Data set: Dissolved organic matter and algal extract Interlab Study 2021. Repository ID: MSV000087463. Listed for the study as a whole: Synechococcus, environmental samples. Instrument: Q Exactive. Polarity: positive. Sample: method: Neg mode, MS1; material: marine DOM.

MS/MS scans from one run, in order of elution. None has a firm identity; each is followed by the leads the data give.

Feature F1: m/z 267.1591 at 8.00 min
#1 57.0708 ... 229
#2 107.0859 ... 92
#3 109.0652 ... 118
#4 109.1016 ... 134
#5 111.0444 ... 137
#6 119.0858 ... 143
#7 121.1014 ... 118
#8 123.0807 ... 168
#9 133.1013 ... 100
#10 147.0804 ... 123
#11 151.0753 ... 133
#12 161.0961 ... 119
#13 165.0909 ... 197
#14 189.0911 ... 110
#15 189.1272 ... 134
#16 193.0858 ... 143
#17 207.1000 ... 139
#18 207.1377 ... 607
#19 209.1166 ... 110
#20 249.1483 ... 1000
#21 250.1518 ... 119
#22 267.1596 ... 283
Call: Likely formula C15H22O4 ([M+H]+, ion C15H23O4+). (p = 0.71).
Peaks:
m/z 57.0708 C4H9+
m/z 107.0859 C8H11+ loss of C7H12O4
m/z 109.0652 C7H9O+ loss of C8H14O3
m/z 109.1016 C8H13+ loss of C7H10O4
m/z 111.0444 C6H7O2+ loss of C9H16O2
m/z 119.0858 C9H11+ loss of C6H12O4
m/z 147.0804 C10H11O+ loss of C5H12O3
m/z 151.0753 C9H11O2+ loss of C6H12O2
m/z 161.0961 C11H13O+ loss of C4H10O3
m/z 165.0909 C10H13O2+ loss of C5H10O2
m/z 189.0911 C12H13O2+ loss of C3H10O2
m/z 189.1272 C13H17O+ loss of C2H6O3
m/z 193.0858 C11H13O3+ loss of C4H10O
m/z 207.1377 C13H19O2+ loss of C2H4O2
m/z 267.1596 precursor

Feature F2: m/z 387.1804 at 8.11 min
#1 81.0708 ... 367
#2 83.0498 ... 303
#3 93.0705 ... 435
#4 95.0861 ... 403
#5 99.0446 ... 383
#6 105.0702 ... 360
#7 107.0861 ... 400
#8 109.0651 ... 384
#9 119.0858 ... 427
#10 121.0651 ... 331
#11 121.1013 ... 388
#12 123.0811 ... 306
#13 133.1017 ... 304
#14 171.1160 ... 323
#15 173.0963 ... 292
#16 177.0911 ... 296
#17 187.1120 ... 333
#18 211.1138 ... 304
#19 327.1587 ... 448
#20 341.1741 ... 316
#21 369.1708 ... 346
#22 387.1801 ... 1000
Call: Likely formula C22H26O6 ([M+H]+, ion C22H27O6+). (p = 0.71).
Structure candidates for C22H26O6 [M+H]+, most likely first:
C=C(C)C1CCC2=CC(OC2=O)C2(C)CC2C(=O)C=C(C)C(=O)C1OC(C)=O 0.08
C=C(C)C1CCC2=CC(CC(C)=CC3(OC(C)=O)C=C(C)C(=O)C1O3)OC2=O 0.06
CC(=O)OC1CC23OC2C2=C(C)C(=O)OC2CC3C2(C)C(=O)C=CC(C)(C)C12 0.03
not listed 0.83
Peaks:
m/z 81.0708 C6H9+
m/z 83.0498 C5H7O+
m/z 93.0705 C7H9+
m/z 95.0861 C7H11+
m/z 99.0446 C5H7O2+
m/z 105.0702 C8H9+
m/z 107.0861 C8H11+
m/z 109.0651 C7H9O+
m/z 119.0858 C9H11+
m/z 121.0651 C8H9O+
m/z 173.0963 C12H13O+
m/z 177.0911 C11H13O2+
m/z 187.1120 C13H15O+
m/z 369.1708 C22H25O5+ loss of H2O
m/z 387.1801 precursor

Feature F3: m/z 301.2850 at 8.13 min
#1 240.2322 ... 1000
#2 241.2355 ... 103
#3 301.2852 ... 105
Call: Likely lauramidopropyl dimethylamine oxide, CCCCCCCCCCCC(=O)NCCC[N+](C)(C)[O-] or a close isomer (C17H36N2O2, [M+H]+). Class: Fatty Acyls. (p = 0.73).
Structure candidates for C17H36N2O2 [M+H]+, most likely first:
lauramidopropyl dimethylamine oxide, CCCCCCCCCCCC(=O)NCCC[N+](C)(C)[O-] 0.73
not listed 0.27
Peaks:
m/z 240.2322 C15H30NO+ loss of C2H7NO
m/z 301.2852 precursor

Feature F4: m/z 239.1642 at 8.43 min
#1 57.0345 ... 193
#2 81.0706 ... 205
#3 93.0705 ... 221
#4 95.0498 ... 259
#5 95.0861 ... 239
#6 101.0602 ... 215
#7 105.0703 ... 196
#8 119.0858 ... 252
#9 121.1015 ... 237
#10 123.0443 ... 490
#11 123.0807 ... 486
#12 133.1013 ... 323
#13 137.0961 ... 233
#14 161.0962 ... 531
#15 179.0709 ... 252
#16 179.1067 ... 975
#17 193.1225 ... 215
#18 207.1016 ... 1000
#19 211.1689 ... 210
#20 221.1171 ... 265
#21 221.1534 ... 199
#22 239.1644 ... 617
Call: Likely formula C14H22O3 ([M+H]+, ion C14H23O3+). (p = 0.80).
Peaks:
m/z 57.0345 C3H5O+ loss of C11H18O2
m/z 81.0706 C6H9+ loss of C8H14O3
m/z 93.0705 C7H9+ loss of C7H14O3
m/z 95.0498 C6H7O+ loss of C8H16O2
m/z 95.0861 C7H11+ loss of C7H12O3
m/z 101.0602 C5H9O2+ loss of C9H14O
m/z 105.0703 C8H9+ loss of C6H14O3
m/z 119.0858 C9H11+ loss of C5H12O3
m/z 123.0443 C7H7O2+ loss of C7H16O
m/z 137.0961 C9H13O+ loss of C5H10O2
m/z 161.0962 C11H13O+ loss of C3H10O2
m/z 179.1067 C11H15O2+ loss of C3H8O
m/z 193.1225 C12H17O2+ loss of C2H6O
m/z 221.1534 C14H21O2+ loss of H2O
m/z 239.1644 precursor

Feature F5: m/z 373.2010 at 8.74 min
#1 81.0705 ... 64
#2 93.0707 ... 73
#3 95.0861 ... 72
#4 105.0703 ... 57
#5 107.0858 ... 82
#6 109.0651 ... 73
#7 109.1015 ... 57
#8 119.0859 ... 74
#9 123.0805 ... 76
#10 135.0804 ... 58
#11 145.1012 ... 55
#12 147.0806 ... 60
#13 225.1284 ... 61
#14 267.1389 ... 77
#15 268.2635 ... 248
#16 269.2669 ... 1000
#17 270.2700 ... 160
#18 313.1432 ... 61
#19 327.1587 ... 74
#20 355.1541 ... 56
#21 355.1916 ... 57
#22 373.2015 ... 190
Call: Tentative composition C22H29O5+. Much of the strong signal is not assigned to this ion.

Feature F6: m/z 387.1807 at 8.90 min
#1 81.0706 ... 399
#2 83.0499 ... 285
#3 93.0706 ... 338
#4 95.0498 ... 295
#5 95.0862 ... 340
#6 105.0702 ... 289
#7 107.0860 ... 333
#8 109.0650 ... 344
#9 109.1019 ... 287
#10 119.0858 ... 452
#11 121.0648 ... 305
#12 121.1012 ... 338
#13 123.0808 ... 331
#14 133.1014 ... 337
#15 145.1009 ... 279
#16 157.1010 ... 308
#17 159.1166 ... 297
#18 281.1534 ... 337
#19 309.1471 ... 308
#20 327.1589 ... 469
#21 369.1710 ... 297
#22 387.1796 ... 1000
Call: Composition C22H27O6+; not identified further. (p = 0.99).
Peaks:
m/z 81.0706 C6H9+
m/z 83.0499 C5H7O+
m/z 93.0706 C7H9+
m/z 95.0498 C6H7O+
m/z 95.0862 C7H11+
m/z 105.0702 C8H9+
m/z 107.0860 C8H11+
m/z 109.0650 C7H9O+
m/z 109.1019 C8H13+
m/z 119.0858 C9H11+
m/z 121.0648 C8H9O+
m/z 145.1009 C11H13+
m/z 157.1010 C12H13+
m/z 159.1166 C12H15+
m/z 369.1710 C22H25O5+ loss of H2O
m/z 387.1796 precursor

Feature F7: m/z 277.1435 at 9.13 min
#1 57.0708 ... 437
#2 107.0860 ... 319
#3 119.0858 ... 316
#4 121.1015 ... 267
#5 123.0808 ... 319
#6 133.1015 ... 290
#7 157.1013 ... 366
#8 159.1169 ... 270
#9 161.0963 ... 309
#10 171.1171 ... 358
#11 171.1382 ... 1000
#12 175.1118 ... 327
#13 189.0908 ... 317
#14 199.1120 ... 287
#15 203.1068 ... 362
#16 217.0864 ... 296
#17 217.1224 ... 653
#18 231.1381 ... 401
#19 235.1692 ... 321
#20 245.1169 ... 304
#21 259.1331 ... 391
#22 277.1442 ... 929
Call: Composition C16H21O4+; not identified further. (p = 0.99).
Peaks:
m/z 57.0708 C4H9+
m/z 107.0860 C8H11+ loss of C8H10O4
m/z 119.0858 C9H11+ loss of C7H10O4
m/z 157.1013 C12H13+ loss of C4H8O4
m/z 159.1169 C12H15+ loss of C4H6O4
m/z 161.0963 C11H13O+ loss of C5H8O3
m/z 171.1171 C13H15+ loss of C3H6O4
m/z 175.1118 C12H15O+ loss of C4H6O3
m/z 189.0908 C12H13O2+ loss of C4H8O2
m/z 199.1120 C14H15O+ loss of C2H6O3
m/z 203.1068 C13H15O2+ loss of C3H6O2
m/z 217.0864 C13H13O3+ loss of C3H8O
m/z 217.1224 C14H17O2+ loss of C2H4O2
m/z 231.1381 C15H19O2+ loss of CH2O2
m/z 259.1331 C16H19O3+ loss of H2O
m/z 277.1442 precursor

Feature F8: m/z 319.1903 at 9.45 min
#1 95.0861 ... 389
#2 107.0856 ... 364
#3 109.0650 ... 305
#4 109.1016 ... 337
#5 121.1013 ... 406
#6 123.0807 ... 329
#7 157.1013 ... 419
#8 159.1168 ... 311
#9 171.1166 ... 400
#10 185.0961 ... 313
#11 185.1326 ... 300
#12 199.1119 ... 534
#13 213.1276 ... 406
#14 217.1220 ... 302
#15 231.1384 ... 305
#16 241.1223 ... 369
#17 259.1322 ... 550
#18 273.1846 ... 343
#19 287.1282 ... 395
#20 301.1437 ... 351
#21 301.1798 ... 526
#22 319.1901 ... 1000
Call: Composition C19H27O4+; not identified further. (p = 1.00).
Peaks:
m/z 95.0861 C7H11+
m/z 107.0856 C8H11+
m/z 109.0650 C7H9O+
m/z 109.1016 C8H13+
m/z 157.1013 C12H13+ loss of C7H14O4
m/z 159.1168 C12H15+ loss of C7H12O4
m/z 171.1166 C13H15+ loss of C6H12O4
m/z 185.0961 C13H13O+ loss of C6H14O3
m/z 185.1326 C14H17+ loss of C5H10O4
m/z 199.1119 C14H15O+ loss of C5H12O3
m/z 213.1276 C15H17O+ loss of C4H10O3
m/z 231.1384 C15H19O2+ loss of C4H8O2
m/z 241.1223 C16H17O2+ loss of C3H10O2
m/z 301.1798 C19H25O3+ loss of H2O
m/z 319.1901 precursor

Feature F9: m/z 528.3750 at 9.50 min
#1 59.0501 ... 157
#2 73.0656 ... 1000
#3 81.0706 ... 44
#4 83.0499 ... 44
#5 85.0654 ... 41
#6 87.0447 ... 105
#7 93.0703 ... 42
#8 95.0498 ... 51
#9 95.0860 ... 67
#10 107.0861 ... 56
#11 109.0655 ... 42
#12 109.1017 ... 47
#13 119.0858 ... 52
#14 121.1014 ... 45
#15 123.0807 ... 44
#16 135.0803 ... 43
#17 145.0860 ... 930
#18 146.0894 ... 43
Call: Likely formula C25H50O10 ([M+NH4]+, ion C25H54NO10+). (p = 0.79).
Peaks:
m/z 59.0501 C3H7O+
m/z 73.0656 C4H9O+
m/z 81.0706 C6H9+
m/z 83.0499 C5H7O+
m/z 85.0654 C5H9O+
m/z 87.0447 C4H7O2+
m/z 93.0703 C7H9+
m/z 95.0498 C6H7O+
m/z 95.0860 C7H11+
m/z 107.0861 C8H11+
m/z 109.0655 C7H9O+
m/z 109.1017 C8H13+
m/z 119.0858 C9H11+
m/z 135.0803 C9H11O+
m/z 145.0860 C7H13O3+

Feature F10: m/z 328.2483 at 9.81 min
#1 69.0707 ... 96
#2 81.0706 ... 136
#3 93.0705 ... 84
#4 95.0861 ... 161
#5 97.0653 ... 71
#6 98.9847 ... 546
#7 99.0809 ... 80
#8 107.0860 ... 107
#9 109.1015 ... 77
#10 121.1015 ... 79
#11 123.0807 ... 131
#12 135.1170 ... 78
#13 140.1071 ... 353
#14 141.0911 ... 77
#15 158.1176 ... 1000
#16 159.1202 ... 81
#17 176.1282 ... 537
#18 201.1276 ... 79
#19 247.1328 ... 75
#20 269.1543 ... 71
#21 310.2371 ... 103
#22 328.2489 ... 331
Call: [M+H]+ of C18H33NO4; a weak lead is CC(C)CC1NC(=O)CCCCCCCC(C)OC(=O)CC1O or something close to it. (p = 0.62).
Peaks:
m/z 69.0707 C5H9+
m/z 81.0706 C6H9+
m/z 93.0705 C7H9+
m/z 95.0861 C7H11+
m/z 97.0653 C6H9O+
m/z 99.0809 C6H11O+
m/z 107.0860 C8H11+
m/z 109.1015 C8H13+
m/z 135.1170 C10H15+ loss of C8H19NO4
m/z 140.1071 C8H14NO+ loss of C10H20O3
m/z 141.0911 C8H13O2+ loss of C10H21NO2
m/z 158.1176 C8H16NO2+ loss of C10H18O2
m/z 176.1282 C8H18NO3+ loss of C10H16O
m/z 328.2489 precursor

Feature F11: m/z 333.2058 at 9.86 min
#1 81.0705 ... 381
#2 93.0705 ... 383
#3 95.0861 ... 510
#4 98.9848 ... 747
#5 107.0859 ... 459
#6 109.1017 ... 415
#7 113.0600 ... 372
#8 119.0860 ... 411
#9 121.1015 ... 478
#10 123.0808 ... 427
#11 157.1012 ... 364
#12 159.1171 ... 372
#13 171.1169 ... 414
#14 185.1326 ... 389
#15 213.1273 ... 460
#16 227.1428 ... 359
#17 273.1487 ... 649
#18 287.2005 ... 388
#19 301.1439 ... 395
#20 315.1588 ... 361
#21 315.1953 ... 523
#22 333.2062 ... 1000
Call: Composition C20H29O4+; not identified further. (p = 0.99).
Peaks:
m/z 81.0705 C6H9+
m/z 93.0705 C7H9+
m/z 95.0861 C7H11+
m/z 107.0859 C8H11+
m/z 109.1017 C8H13+
m/z 113.0600 C6H9O2+
m/z 119.0860 C9H11+
m/z 157.1012 C12H13+ loss of C8H16O4
m/z 159.1171 C12H15+ loss of C8H14O4
m/z 171.1169 C13H15+ loss of C7H14O4
m/z 185.1326 C14H17+ loss of C6H12O4
m/z 213.1273 C15H17O+ loss of C5H12O3
m/z 227.1428 C16H19O+ loss of C4H10O3
m/z 273.1487 C17H21O3+ loss of C3H8O
m/z 287.2005 C19H27O2+ loss of CH2O2
m/z 333.2062 precursor

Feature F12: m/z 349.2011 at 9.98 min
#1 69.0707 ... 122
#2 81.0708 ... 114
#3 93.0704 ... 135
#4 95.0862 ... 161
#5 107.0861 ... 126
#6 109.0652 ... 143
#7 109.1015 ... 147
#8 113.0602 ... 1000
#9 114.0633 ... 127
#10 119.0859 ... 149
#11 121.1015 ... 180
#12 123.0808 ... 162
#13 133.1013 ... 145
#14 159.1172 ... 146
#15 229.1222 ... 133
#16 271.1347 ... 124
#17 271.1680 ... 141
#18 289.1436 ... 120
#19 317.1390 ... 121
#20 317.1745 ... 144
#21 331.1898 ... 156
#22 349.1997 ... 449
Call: Likely formula C20H28O5 ([M+H]+, ion C20H29O5+). (p = 0.82).
Peaks:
m/z 69.0707 C5H9+
m/z 81.0708 C6H9+
m/z 93.0704 C7H9+
m/z 95.0862 C7H11+
m/z 107.0861 C8H11+
m/z 109.0652 C7H9O+
m/z 109.1015 C8H13+
m/z 113.0602 C6H9O2+
m/z 119.0859 C9H11+
m/z 159.1172 C12H15+ loss of C8H14O5
m/z 229.1222 C15H17O2+ loss of C5H12O3
m/z 271.1347 C17H19O3+ loss of C3H10O2
m/z 289.1436 C17H21O4+ loss of C3H8O
m/z 349.1997 precursor

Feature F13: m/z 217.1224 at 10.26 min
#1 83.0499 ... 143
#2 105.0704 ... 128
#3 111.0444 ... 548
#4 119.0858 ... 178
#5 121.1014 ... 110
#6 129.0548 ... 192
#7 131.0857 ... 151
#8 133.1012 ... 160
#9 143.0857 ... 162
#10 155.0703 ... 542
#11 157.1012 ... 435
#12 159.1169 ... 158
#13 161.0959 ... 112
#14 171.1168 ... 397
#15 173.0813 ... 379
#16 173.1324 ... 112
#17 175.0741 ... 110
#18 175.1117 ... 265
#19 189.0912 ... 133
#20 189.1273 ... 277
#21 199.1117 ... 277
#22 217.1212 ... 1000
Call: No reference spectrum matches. Formula: undetermined. Precursor loses H2O to 199.1117, CO to 189.1273, CH2O2 to 171.1168, C2H4O2 to 157.1012. Low-mass fragments fit 173.1324 C13H17+, 171.1168 C13H15+, 159.1169 C12H15+, 157.1012 C12H13+, 143.0857 C11H11+, 131.0857 C10H11+, 119.0858 C9H11+, 111.0444 C6H7O2+, 105.0704 C8H9+, 83.0499 C5H7O+.

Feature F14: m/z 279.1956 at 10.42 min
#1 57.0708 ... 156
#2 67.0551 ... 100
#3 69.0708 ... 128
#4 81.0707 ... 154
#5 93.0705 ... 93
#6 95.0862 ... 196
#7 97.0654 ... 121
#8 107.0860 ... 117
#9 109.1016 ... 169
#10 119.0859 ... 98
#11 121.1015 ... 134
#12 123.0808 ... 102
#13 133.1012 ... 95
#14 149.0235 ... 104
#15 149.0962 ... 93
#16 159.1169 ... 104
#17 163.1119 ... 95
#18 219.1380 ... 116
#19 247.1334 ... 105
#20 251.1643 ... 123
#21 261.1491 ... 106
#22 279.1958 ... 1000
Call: Composition C17H27O3+; not identified further. A better scan would help confirm this. (p = 0.93).
Peaks:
m/z 57.0708 C4H9+
m/z 67.0551 C5H7+
m/z 69.0708 C5H9+
m/z 81.0707 C6H9+ loss of C11H18O3
m/z 93.0705 C7H9+ loss of C10H18O3
m/z 95.0862 C7H11+ loss of C10H16O3
m/z 97.0654 C6H9O+ loss of C11H18O2
m/z 107.0860 C8H11+ loss of C9H16O3
m/z 109.1016 C8H13+ loss of C9H14O3
m/z 119.0859 C9H11+ loss of C8H16O3
m/z 149.0962 C10H13O+ loss of C7H14O2
m/z 159.1169 C12H15+ loss of C5H12O3
m/z 163.1119 C11H15O+ loss of C6H12O2
m/z 219.1380 C14H19O2+ loss of C3H8O
m/z 251.1643 C15H23O3+ loss of C2H4
m/z 279.1958 precursor

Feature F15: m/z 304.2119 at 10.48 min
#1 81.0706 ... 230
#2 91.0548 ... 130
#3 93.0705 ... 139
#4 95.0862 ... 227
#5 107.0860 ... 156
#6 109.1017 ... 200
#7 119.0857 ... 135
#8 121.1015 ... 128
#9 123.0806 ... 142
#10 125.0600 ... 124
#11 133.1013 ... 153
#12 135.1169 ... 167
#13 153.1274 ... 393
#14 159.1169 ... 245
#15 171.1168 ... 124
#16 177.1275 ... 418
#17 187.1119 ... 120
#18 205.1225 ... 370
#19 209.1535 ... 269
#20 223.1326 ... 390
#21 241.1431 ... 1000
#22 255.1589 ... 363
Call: Likely formula C15H26O5 ([M+NH4]+, ion C15H30NO5+). (p = 0.92).
Peaks:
m/z 81.0706 C6H9+
m/z 91.0548 C7H7+
m/z 93.0705 C7H9+
m/z 95.0862 C7H11+
m/z 107.0860 C8H11+ loss of C7H19NO5
m/z 109.1017 C8H13+ loss of C7H17NO5
m/z 119.0857 C9H11+ loss of C6H19NO5
m/z 125.0600 C7H9O2+ loss of C8H21NO3
m/z 135.1169 C10H15+ loss of C5H15NO5
m/z 153.1274 C10H17O+ loss of C5H13NO4
m/z 159.1169 C12H15+ loss of C3H15NO5
m/z 171.1168 C13H15+ loss of C2H15NO5
m/z 177.1275 C12H17O+ loss of C3H13NO4
m/z 187.1119 C13H15O+ loss of C2H15NO4
m/z 205.1225 C13H17O2+ loss of C2H13NO3
m/z 209.1535 C13H21O2+ loss of C2H9NO3
m/z 223.1326 C13H19O3+ loss of C2H11NO2

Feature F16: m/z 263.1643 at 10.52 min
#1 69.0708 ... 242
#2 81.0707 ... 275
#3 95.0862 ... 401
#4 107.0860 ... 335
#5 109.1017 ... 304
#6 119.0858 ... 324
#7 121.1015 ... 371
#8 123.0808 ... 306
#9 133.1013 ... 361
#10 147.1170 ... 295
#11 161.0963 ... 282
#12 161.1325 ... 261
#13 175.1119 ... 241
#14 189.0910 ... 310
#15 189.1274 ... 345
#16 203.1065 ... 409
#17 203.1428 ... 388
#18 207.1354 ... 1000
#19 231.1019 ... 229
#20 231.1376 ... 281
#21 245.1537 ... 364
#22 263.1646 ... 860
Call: Composition C16H23O3+; not identified further. (p = 1.00).
Peaks:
m/z 69.0708 C5H9+ loss of C11H14O3
m/z 81.0707 C6H9+ loss of C10H14O3
m/z 95.0862 C7H11+ loss of C9H12O3
m/z 107.0860 C8H11+ loss of C8H12O3
m/z 109.1017 C8H13+ loss of C8H10O3
m/z 119.0858 C9H11+ loss of C7H12O3
m/z 147.1170 C11H15+ loss of C5H8O3
m/z 161.0963 C11H13O+ loss of C5H10O2
m/z 161.1325 C12H17+ loss of C4H6O3
m/z 175.1119 C12H15O+ loss of C4H8O2
m/z 189.0910 C12H13O2+ loss of C4H10O
m/z 189.1274 C13H17O+ loss of C3H6O2
m/z 203.1065 C13H15O2+ loss of C3H8O
m/z 203.1428 C14H19O+ loss of C2H4O2
m/z 245.1537 C16H21O2+ loss of H2O
m/z 263.1646 precursor

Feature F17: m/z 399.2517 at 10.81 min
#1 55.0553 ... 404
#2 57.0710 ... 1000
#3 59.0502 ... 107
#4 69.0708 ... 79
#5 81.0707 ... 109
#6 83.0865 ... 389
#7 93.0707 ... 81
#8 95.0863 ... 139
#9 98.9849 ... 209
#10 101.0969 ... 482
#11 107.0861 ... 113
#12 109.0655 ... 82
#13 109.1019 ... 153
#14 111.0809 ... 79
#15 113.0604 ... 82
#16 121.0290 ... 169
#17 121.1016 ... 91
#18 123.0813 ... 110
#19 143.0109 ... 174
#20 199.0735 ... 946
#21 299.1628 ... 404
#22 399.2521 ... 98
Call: Tentatively Tri(butoxyethyl)phosphate, CCCCOCCOP(=O)(OCCOCCCC)OCCOCCCC (C18H39O7P, [M+H]+). (p = 0.67).
Structure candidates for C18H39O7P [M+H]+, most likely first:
Tri(butoxyethyl)phosphate, CCCCOCCOP(=O)(OCCOCCCC)OCCOCCCC 0.67
tris[2-(2-methylpropoxy)ethyl] phosphate, CC(C)COCCOP(=O)(OCCOCC(C)C)OCCOCC(C)C 0.03
tris(2-butan-2-yloxyethyl) phosphate, CCC(C)OCCOP(=O)(OCCOC(C)CC)OCCOC(C)CC 0.03
not listed 0.27
Peaks:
m/z 55.0553 C4H7+
m/z 57.0710 C4H9+
m/z 59.0502 C3H7O+
m/z 69.0708 C5H9+
m/z 81.0707 C6H9+
m/z 83.0865 C6H11+
m/z 93.0707 C7H9+
m/z 95.0863 C7H11+
m/z 98.9849 H4O4P+
m/z 101.0969 C6H13O+
m/z 107.0861 C8H11+
m/z 109.0655 C7H9O+
m/z 109.1019 C8H13+
m/z 111.0809 C7H11O+
m/z 113.0604 C6H9O2+
m/z 121.0290 C7H5O2+
m/z 143.0109 C2H8O5P+
m/z 199.0735 C6H16O5P+
m/z 299.1628 C12H28O6P+ loss of C6H12O
m/z 399.2521 precursor

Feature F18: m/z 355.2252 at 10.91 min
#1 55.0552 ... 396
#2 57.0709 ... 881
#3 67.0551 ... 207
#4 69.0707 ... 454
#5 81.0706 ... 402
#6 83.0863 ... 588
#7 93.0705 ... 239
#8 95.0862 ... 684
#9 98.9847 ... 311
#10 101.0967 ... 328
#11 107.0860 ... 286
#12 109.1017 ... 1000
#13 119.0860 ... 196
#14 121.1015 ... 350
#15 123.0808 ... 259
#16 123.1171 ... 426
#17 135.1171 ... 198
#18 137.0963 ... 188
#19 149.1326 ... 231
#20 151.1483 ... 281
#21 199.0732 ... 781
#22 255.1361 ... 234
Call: Likely formula C16H35O6P ([M+H]+, ion C16H36O6P+). (p = 0.85).
Structure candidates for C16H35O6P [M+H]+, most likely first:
CCCCOCCOP(=O)(OCCCC)OCCOCCCC (in silico) 0.21
not listed 0.79
Peaks:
m/z 55.0552 C4H7+
m/z 57.0709 C4H9+
m/z 67.0551 C5H7+
m/z 69.0707 C5H9+
m/z 81.0706 C6H9+
m/z 83.0863 C6H11+
m/z 93.0705 C7H9+
m/z 95.0862 C7H11+
m/z 98.9847 H4O4P+
m/z 101.0967 C6H13O+
m/z 107.0860 C8H11+
m/z 109.1017 C8H13+
m/z 119.0860 C9H11+
m/z 123.1171 C9H15+
m/z 135.1171 C10H15+
m/z 137.0963 C9H13O+
m/z 149.1326 C11H17+
m/z 151.1483 C11H19+
m/z 199.0732 C6H16O5P+ loss of C10H20O
m/z 255.1361 C10H24O5P+ loss of C6H12O

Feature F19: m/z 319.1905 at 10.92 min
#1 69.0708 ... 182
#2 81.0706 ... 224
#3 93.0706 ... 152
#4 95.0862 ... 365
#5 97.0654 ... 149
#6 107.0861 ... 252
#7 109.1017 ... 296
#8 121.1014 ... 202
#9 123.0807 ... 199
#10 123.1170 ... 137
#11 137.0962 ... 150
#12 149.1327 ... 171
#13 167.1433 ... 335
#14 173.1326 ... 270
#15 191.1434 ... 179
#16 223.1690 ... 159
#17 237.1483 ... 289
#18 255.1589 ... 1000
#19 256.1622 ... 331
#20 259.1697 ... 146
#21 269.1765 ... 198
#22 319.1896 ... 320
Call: Composition C19H27O4+; not identified further. (p = 1.00).
Peaks:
m/z 69.0708 C5H9+
m/z 81.0706 C6H9+
m/z 93.0706 C7H9+
m/z 95.0862 C7H11+
m/z 97.0654 C6H9O+
m/z 107.0861 C8H11+
m/z 109.1017 C8H13+
m/z 123.1170 C9H15+ loss of C10H12O4
m/z 137.0962 C9H13O+ loss of C10H14O3
m/z 149.1327 C11H17+ loss of C8H10O4
m/z 167.1433 C11H19O+ loss of C8H8O3
m/z 173.1326 C13H17+ loss of C6H10O4
m/z 191.1434 C13H19O+ loss of C6H8O3
m/z 259.1697 C17H23O2+ loss of C2H4O2
m/z 269.1765 C15H25O4+ loss of C4H2
m/z 319.1896 precursor

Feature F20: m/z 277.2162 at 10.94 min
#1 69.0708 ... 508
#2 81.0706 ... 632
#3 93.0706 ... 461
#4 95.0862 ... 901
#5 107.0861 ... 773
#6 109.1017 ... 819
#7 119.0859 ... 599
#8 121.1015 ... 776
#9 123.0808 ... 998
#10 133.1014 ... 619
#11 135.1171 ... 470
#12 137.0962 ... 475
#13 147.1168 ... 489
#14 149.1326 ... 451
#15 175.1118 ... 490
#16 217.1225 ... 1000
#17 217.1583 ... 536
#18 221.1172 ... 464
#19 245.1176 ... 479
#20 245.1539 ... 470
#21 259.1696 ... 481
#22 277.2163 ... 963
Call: Composition C18H29O2+; not identified further. (p = 1.00).
Peaks:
m/z 69.0708 C5H9+
m/z 81.0706 C6H9+ loss of C12H20O2
m/z 93.0706 C7H9+ loss of C11H20O2
m/z 95.0862 C7H11+ loss of C11H18O2
m/z 107.0861 C8H11+ loss of C10H18O2
m/z 109.1017 C8H13+ loss of C10H16O2
m/z 119.0859 C9H11+ loss of C9H18O2
m/z 135.1171 C10H15+ loss of C8H14O2
m/z 137.0962 C9H13O+ loss of C9H16O
m/z 147.1168 C11H15+ loss of C7H14O2
m/z 149.1326 C11H17+ loss of C7H12O2
m/z 175.1118 C12H15O+ loss of C6H14O
m/z 277.2163 precursor

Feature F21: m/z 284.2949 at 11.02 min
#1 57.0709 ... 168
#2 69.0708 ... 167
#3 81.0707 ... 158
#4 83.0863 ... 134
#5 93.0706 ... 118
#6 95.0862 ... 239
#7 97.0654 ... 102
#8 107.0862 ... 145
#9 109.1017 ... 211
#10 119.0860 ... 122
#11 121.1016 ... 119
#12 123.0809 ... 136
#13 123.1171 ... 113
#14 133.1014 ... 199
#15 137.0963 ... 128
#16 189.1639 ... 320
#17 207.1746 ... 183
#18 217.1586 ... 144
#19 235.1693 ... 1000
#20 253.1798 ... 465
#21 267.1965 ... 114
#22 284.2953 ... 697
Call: Composition C18H38NO+; not identified further.

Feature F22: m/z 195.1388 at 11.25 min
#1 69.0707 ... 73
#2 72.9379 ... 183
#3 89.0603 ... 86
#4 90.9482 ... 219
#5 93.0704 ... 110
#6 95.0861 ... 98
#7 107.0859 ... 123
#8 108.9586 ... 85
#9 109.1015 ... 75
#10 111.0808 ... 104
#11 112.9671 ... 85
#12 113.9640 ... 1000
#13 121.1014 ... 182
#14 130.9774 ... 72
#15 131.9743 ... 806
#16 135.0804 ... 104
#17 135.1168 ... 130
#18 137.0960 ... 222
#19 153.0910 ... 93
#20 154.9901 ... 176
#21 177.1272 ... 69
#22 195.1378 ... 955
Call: Likely formula C12H18O2 ([M+H]+, ion C12H19O2+). Much of the strong signal is not assigned to this ion.
